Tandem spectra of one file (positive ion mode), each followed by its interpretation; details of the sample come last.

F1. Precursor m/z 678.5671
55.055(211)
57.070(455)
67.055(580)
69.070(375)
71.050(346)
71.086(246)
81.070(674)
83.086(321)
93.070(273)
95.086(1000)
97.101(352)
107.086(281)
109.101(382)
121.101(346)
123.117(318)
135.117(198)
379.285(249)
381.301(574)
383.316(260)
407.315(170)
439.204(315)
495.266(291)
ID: Best ion formula, uncertain: C41H76NO6+. Eluted at 7.9 min.

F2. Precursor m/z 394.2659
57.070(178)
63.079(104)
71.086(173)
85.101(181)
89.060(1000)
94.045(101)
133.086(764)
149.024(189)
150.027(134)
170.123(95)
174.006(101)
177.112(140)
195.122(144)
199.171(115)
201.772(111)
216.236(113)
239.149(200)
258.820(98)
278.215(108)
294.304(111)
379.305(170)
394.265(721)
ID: By mass alone: 133.086 C6H13O3+, 89.060 C4H9O2+, 85.101 C6H13+. No formula scored well. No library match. Eluted at 5.2 min.

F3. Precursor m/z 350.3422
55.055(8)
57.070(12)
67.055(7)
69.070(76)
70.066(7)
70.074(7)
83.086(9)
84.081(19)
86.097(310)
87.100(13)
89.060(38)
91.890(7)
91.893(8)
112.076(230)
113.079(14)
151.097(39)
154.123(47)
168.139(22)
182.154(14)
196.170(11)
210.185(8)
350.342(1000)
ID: Likely formula C23H43NO ([M+H]+, ion C23H44NO+). Class: Piperidines. Confidence 0.87. Eluted at 7.5 min.

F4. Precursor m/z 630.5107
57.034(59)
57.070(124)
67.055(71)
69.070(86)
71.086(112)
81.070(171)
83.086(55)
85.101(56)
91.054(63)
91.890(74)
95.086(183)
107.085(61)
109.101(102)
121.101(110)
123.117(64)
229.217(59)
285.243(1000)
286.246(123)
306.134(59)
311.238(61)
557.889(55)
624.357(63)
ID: Main product ions: 285.243 C17H33O3+, 121.101 C9H13+, 95.086 C7H11+, 81.070 C6H9+, 71.086 C5H11+, 57.070 C4H9+. Best ion formula, uncertain: C39H68NO5+. Eluted at 6.5 min.

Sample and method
Organism: Homo sapiens
Acquired on: Q Exactive
Material: human milk
MassIVE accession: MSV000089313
